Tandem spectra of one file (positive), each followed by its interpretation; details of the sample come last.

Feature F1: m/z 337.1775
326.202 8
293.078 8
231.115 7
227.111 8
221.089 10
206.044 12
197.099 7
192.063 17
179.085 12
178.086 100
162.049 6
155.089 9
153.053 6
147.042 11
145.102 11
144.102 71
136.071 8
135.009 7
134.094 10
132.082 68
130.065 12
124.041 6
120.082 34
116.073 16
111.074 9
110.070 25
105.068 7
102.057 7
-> Likely formula C17H24N2O5 ([M+H]+, ion C17H25N2O5+). Class: Carboxylic acids and derivatives. This scan alone may not settle the call. (p = 0.84). Retention time: 2.8 min.
Possible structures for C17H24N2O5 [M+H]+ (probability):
CC(C)CC(NC(=O)C(Cc1ccccc1)NCC(=O)O)C(=O)O, p=27%
none of these, p=73%
Annotated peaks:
120.082 C8H10N+
124.041 C6H6NO2+
130.065 C9H8N+
132.082 C9H10N+
144.102 C7H14NO2+
178.086 C10H12NO2+
179.085 C14H11+
231.115 C13H15N2O2+

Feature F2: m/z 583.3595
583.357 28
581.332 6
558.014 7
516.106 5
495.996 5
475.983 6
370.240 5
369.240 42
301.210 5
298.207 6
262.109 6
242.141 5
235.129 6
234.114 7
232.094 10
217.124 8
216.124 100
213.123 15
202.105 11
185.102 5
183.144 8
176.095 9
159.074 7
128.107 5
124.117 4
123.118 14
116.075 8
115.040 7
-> Low-mass fragments fit 123.118 C9H15+, 115.040 C5H7O3+. Retention time: 4.0 min.

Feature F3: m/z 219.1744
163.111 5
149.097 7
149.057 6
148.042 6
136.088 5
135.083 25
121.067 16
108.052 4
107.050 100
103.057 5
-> Tentative composition C15H23O+. This spectrum alone may not be enough to confirm it. (p = 0.84). Retention time: 6.0 min.
Annotated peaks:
107.050 C7H7O+
149.097 C10H13O+ loss of C5H10

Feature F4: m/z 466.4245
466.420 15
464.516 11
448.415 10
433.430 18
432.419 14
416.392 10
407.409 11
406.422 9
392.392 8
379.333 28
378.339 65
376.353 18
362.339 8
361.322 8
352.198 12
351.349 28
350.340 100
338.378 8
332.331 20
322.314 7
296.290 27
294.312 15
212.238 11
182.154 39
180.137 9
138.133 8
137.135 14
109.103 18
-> Tentative composition C29H56NO3+. Retention time: 8.7 min.

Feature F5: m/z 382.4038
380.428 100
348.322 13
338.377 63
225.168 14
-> Tentative composition C25H52NO+. Retention time: 10.6 min.

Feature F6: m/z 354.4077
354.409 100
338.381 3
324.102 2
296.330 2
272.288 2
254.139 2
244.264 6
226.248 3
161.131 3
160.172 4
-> Tentative composition C24H52N+. Retention time: 10.8 min.

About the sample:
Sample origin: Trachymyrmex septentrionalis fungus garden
Instrument: maXis
Extract: dichloromethane:methanol 2:1
Method: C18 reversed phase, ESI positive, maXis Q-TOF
Material: fungus garden
Project: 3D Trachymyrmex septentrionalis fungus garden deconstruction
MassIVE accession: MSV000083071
